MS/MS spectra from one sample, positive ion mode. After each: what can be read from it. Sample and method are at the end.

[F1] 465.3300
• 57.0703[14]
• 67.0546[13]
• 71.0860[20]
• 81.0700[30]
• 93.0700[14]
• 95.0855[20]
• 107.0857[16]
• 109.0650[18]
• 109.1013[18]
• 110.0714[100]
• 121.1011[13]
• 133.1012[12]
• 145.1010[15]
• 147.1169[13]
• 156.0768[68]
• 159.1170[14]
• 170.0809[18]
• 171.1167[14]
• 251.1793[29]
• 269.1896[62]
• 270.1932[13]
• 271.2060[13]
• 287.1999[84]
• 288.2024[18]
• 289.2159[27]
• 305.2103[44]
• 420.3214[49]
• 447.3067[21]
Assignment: Small ions: 171.1167 C13H15+, 159.1170 C12H15+, 147.1169 C11H15+, 145.1010 C11H13+, 109.1013 C8H13+, 107.0857 C8H11+, 95.0855 C7H11+, 93.0700 C7H9+, 81.0700 C6H9+, 71.0860 C5H11+, 67.0546 C5H7+, 57.0703 C4H9+. No formula scored well. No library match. RT = 4.1 min

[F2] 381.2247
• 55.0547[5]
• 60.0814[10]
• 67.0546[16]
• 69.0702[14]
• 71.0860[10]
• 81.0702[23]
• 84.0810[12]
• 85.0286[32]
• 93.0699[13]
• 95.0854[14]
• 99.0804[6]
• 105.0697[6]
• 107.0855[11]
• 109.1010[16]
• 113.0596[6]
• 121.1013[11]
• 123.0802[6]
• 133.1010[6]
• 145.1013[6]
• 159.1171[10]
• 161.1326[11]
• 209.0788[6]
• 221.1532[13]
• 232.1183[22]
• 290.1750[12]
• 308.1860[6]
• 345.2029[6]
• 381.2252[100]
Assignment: Precursor loses 2 H2O to 345.2029. Small ions: 161.1326 C12H17+, 159.1171 C12H15+, 145.1013 C11H13+, 109.1010 C8H13+, 107.0855 C8H11+, 105.0697 C8H9+, 95.0854 C7H11+, 93.0699 C7H9+, 85.0286 C4H5O2+, 84.0810 C5H10N+, 81.0702 C6H9+, 71.0860 C5H11+, 69.0702 C5H9+, 67.0546 C5H7+, 60.0814 C3H10N+, 55.0547 C4H7+. Possible markers: 85.0286 (the acylcarnitine marker), 84.0810 (lysine or pipecolate immonium). No formula scored well. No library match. RT = 4.1 min

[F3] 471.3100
• 67.0546[9] [C5H7+]
• 81.0701[16] [C6H9+]
• 93.0699[16] [C7H9+]
• 95.0855[22] [C7H11+]
• 105.0699[12] [C8H9+]
• 107.0856[18] [C8H11+]
• 109.1013[16] [C8H13+]
• 119.0855[18] [C9H11+]
• 121.1011[17]
• 133.1011[17]
• 135.1168[10] [C10H15+]
• 137.0961[16] [C9H13O+]
• 140.0681[54]
• 145.1008[12] [C11H13+]
• 147.1168[18] [C11H15+]
• 149.0957[9] [C10H13O+]
• 149.1326[9] [C11H17+]
• 159.1167[19] [C12H15+]
• 161.1326[10] [C12H17+]
• 163.1479[10] [C12H19+]
• 165.0910[10] [C10H13O2+]
• 173.1326[17] [C13H17+]
• 175.1487[9] [C13H19+]
• 187.1481[14] [C14H19+]
• 189.1638[9] [C14H21+]
• 201.1635[9] [C15H21+]
• 429.2629[24] [C26H37O5+ (C3H6 lost)]
• 431.2768[100] [C26H39O5+ (C3H4 lost)]
Assignment: C29H43O5+; most likely C29H42O5 as [M+H]+. No structure assigned. (p = 0.73). RT = 4.1 min

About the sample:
Organism or sample type: Mus musculus
MS platform: Q Exactive
Preparation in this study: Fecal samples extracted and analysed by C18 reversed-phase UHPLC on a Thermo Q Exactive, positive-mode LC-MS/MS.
Treatment: sleep disruption
Material: feces
Strain: C57BL/6N
Method: C18 RP UHPLC, Q Exactive, positive mode
Time: before sleep disruption
Latitude and longitude as deposited: 42.06 N, 87.67 W
Medium: regular chow diet
Study: ONR MouseStudy
